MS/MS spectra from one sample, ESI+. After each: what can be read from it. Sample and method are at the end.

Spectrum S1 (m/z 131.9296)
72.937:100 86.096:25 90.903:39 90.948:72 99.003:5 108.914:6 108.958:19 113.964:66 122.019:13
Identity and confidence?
Reads as inorganic or metal-containing ion. RT 0.7 min.

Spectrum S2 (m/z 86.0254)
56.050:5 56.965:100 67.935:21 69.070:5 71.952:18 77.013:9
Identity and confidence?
No formula scored well. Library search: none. RT 1.2 min.

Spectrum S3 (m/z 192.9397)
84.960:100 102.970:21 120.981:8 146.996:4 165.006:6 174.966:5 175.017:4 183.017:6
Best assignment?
Reads as inorganic or metal-containing ion. RT 1.3 min.

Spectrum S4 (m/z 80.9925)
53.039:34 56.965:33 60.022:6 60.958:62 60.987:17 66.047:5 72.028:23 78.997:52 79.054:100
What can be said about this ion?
Mass differences fit HF to 60.987. No formula scored well. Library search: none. RT 1.3 min.

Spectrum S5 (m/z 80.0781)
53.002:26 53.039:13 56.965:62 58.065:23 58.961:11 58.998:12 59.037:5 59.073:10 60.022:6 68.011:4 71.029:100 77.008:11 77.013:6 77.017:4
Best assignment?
No formula scored well. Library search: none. RT 1.3 min.

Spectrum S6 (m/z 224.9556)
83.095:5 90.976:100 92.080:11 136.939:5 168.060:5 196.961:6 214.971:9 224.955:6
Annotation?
Reads as inorganic or metal-containing ion. RT 1.4 min.

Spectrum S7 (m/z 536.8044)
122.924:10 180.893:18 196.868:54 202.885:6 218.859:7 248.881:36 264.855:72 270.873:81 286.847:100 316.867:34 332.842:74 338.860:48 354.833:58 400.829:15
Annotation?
Reads as inorganic or metal-containing ion. RT 1.4 min.

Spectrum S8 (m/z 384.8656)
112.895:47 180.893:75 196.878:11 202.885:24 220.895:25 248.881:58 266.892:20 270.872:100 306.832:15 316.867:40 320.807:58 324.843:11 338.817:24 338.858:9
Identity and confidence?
Reads as inorganic or metal-containing ion. RT 1.4 min.

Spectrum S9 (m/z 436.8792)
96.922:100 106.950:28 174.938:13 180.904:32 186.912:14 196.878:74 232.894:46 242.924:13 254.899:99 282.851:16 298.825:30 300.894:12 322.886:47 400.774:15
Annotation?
Reads as inorganic or metal-containing ion. RT 1.4 min.

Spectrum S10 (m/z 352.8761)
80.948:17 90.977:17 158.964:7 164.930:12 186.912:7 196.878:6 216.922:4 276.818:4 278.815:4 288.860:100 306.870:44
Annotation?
Reads as inorganic or metal-containing ion. RT 1.4 min.

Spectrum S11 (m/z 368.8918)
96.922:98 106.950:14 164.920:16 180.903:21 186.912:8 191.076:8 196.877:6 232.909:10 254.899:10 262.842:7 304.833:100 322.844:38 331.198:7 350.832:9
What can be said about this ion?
Reads as inorganic or metal-containing ion. RT 1.4 min.

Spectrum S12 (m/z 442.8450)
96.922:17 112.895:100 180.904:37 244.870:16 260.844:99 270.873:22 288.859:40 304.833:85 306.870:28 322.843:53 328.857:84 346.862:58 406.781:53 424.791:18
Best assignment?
Reads as inorganic or metal-containing ion. RT 1.4 min.

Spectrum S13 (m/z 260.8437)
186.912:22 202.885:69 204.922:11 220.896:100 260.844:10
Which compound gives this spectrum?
Reads as inorganic or metal-containing ion. RT 1.4 min.

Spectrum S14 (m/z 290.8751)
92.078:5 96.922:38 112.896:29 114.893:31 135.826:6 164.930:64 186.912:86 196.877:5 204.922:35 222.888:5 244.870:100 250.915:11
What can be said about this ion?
Reads as inorganic or metal-containing ion. RT 1.5 min.

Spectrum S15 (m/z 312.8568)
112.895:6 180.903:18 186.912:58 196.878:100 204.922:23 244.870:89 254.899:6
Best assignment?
Reads as inorganic or metal-containing ion. RT 1.5 min.

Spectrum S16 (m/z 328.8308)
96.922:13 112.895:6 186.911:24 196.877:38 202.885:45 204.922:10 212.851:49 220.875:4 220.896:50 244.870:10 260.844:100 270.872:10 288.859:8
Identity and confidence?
Reads as inorganic or metal-containing ion. RT 1.5 min.

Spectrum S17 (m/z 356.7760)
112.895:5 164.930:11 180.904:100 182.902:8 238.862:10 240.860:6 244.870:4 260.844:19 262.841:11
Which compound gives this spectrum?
Reads as inorganic or metal-containing ion. RT 1.5 min.

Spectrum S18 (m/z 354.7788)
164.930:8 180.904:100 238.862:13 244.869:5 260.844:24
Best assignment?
Reads as inorganic or metal-containing ion. RT 1.5 min.

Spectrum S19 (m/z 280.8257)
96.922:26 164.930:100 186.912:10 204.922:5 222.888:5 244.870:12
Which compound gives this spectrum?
Reads as inorganic or metal-containing ion. RT 1.5 min.

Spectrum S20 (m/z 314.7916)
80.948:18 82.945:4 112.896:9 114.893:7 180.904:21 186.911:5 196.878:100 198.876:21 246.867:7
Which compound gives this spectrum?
Reads as inorganic or metal-containing ion. RT 1.5 min.

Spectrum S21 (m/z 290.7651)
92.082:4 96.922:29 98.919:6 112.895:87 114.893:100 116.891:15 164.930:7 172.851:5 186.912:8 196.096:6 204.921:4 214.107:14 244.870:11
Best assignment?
Reads as inorganic or metal-containing ion. RT 1.5 min.

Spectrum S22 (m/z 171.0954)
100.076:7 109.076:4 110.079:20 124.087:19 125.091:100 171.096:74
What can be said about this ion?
Ion formula C7H12N3O2+; adduct and structure open. The selected precursor is its M+1 isotope peak. RT 1.5 min.

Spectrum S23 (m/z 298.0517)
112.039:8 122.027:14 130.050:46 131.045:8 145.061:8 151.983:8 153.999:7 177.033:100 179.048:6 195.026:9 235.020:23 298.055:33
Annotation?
Likely Cystinylglycine, NC(CSSCC(N)C(=O)NCC(=O)O)C(=O)O or a close isomer (C8H15N3O5S2, [M+H]+). Likely class: Carboxylic acids and derivatives. RT 1.6 min.
Peaks: 298.055 = C8H16N3O5S2+ (precursor); 235.020 = C7H11N2O3S2+ loss of CH5NO2; 195.026 = C5H11N2O2S2+ loss of C3H5NO3; 179.048 = C5H11N2O3S+ loss of C3H5NO2S; 177.033 = C5H9N2O3S+ loss of C3H7NO2S; 153.999 = C3H8NO2S2+ loss of C5H8N2O3; 151.983 = C3H6NO2S2+ loss of C5H10N2O3; 145.061 = C5H9N2O3+ loss of C3H7NO2S2; 131.045 = C4H7N2O3+ loss of C4H9NO2S2; 130.050 = C5H8NO3+ loss of C3H8N2O2S2; 122.027 = C3H8NO2S+ loss of C5H8N2O3S; 112.039 = C5H6NO2+ loss of C3H10N2O3S2
Structure candidates for C8H15N3O5S2 [M+H]+, most likely first: Cystinylglycine, NC(CSSCC(N)C(=O)NCC(=O)O)C(=O)O 0.78; NCC(=O)NC(CSSCC(N)C(=O)O)C(=O)O 0.09; something else 0.13

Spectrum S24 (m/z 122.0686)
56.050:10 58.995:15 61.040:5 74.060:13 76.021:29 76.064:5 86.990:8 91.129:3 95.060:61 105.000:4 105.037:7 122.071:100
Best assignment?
Fragments with one fitting formula: 74.060 C3H8NO+, 56.050 C3H6N+. No formula scored well. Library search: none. RT 1.6 min.

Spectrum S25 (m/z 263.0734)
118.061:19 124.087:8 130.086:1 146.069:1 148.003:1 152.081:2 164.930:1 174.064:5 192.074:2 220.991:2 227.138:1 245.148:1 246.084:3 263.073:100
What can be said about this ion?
Fragments with one fitting formula: 152.081 C7H10N3O+, 124.087 C6H10N3+. No formula scored well. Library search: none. RT 1.6 min.

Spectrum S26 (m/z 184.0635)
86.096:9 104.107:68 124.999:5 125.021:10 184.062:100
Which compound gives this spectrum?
Likely choline sulfate, C[N+](C)(C)CCOS(=O)(=O)[O-] (C5H13NO4S, [M+H]+). Likely class: Organic sulfuric acids and derivatives. RT 1.6 min.
Peaks: 184.062 = C5H14NO4S+ (precursor); 104.107 = C5H14NO+ choline; 86.096 = C5H12N+ loss of H2O4S
Structure candidates for C5H13NO4S [M+H]+, most likely first: choline sulfate, C[N+](C)(C)CCOS(=O)(=O)[O-] 0.81; something else 0.19

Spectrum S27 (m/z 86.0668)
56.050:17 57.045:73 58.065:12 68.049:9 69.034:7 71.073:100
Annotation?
No formula scored well. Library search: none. RT 1.8 min.

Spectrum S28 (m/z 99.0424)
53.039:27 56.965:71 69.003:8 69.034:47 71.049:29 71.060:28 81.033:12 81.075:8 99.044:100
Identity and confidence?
Ion formula C5H7O2+; adduct and structure open. RT 1.8 min.

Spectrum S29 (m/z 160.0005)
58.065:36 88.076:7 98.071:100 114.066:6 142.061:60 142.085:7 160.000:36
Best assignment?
No formula scored well. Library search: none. RT 1.8 min.

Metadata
Organism: Homo sapiens
Sample metadata: treatment: smokers; material: urine; method: LC-MS/MS positive, data-dependent MS2 setting IE2
Project: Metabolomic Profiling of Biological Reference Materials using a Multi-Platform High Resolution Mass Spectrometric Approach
